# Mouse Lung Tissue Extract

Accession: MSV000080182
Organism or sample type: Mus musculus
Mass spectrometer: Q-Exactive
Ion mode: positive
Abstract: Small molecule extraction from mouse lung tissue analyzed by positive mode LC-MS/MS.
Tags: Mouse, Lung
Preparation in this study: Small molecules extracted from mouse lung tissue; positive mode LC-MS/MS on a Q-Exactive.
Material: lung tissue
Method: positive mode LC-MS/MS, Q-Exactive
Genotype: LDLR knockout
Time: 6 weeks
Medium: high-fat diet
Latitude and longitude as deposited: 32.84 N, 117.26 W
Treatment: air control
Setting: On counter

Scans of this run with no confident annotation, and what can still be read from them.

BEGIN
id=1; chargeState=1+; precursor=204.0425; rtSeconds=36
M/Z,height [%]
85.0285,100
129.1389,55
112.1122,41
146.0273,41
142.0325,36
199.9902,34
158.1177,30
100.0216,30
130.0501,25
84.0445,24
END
Low-mass fragments fit 130.0501 C5H8NO3+, 85.0285 C4H5O2+, 84.0445 C4H6NO+. Often a marker: 84.0445 (glutamate or glutamine fragment); isomers are possible.

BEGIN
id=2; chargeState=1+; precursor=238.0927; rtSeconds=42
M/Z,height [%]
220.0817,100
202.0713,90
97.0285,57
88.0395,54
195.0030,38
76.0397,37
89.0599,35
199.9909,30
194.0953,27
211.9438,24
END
Neutral losses: H2O to 220.0817, 2 H2O to 202.0713, C6H10O5 to 76.0397. Fragment formulas: 220.0817 C8H14NO6+, 202.0713 C8H12NO5+, 97.0285 C5H5O2+. Best ion formula, uncertain: C8H16NO7+.
Candidates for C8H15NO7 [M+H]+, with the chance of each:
0.15 N-acetyl-glucosaminic acid, CC(=O)NC(C(=O)O)C(O)C(O)C(O)CO
0.12 Fructosyl-glycine, O=C(O)CNCC(=O)C(O)C(O)C(O)CO
0.73 other

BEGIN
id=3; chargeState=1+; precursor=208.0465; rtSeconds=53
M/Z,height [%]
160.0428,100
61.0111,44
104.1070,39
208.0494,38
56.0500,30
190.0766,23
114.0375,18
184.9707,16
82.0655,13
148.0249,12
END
Neutral losses: CH4S to 160.0428, C2H4O2 to 148.0249. Fragment formulas: 160.0428 C6H10NO2S+, 104.1070 C5H14NO+, 61.0111 C2H5S+, 56.0500 C3H6N+. Best ion formula, uncertain: C7H14NO2S2+.
Candidates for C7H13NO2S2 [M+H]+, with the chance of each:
0.23 CSCCC1NC(C(=O)O)CS1
0.04 S-methyl (2S)-2-formamido-4-methylsulfanylbutanethioate, CSCCC(NC=O)C(=O)SC
0.73 other

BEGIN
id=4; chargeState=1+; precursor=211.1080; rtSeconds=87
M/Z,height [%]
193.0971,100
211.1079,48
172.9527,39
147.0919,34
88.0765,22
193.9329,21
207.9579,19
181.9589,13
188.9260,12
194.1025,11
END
Neutral losses: H2O to 193.0971, CH2O2 + H2O to 147.0919. Assigned ions: 193.0971 C10H13N2O2+, 147.0919 C9H11N2+, 88.0765 C4H10NO+. Best ion formula, uncertain: C10H15N2O3+.

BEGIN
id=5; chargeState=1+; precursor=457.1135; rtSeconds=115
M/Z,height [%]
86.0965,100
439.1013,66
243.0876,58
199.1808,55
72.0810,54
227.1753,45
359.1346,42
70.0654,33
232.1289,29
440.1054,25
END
Neutral losses: H2O to 439.1013. Fragments: 439.1013 C17H20N4O8P+, 86.0965 C5H12N+. Tentatively flavin mononucleotide, Cc1cc2nc3c(O)nc(=O)nc-3n(CC(O)C(O)C(O)COP(=O)(O)O)c2cc1C (C17H21N4O9P, [M+H]+).
Candidates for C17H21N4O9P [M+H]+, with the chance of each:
0.51 flavin mononucleotide, Cc1cc2nc3c(O)nc(=O)nc-3n(CC(O)C(O)C(O)COP(=O)(O)O)c2cc1C
0.08 Cc1cc2nc3c(=O)[nH]c(=O)nc-3n(CC(O)C(OP(=O)(O)O)C(O)CO)c2cc1C
0.06 Cc1cc2nc3c(=O)[nH]c(=O)nc-3n(CC(O)C(O)C(CO)OP(=O)(O)O)c2cc1C
0.05 Cc1ccc2c(nc3c(=O)[nH]c(=O)nc-3n2CC(O)C(O)C(O)COP(=O)(O)O)c1C
0.30 other

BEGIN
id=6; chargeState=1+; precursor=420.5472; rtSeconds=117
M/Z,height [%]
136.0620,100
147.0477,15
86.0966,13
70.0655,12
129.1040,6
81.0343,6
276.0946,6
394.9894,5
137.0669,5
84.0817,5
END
Low-mass fragments fit 86.0966 C5H12N+, 84.0817 C5H10N+, 81.0343 C5H5O+, 70.0655 C4H8N+.

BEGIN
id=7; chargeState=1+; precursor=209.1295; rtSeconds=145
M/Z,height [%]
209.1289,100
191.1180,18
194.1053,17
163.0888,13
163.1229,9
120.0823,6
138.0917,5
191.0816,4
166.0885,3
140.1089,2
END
Neutral losses: H2O to 191.1180, C2H6O to 163.0888. Peaks explained: 191.1180 C11H15N2O+, 163.1229 C10H15N2+, 138.0917 C8H12NO+. Best ion formula, uncertain: C11H17N2O2+.

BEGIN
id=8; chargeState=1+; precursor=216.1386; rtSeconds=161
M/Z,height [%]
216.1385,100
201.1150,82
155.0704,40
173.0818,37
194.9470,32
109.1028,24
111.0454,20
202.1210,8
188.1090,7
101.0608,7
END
Ion formula C14H18NO+; adduct and structure open. A better scan would help confirm this.
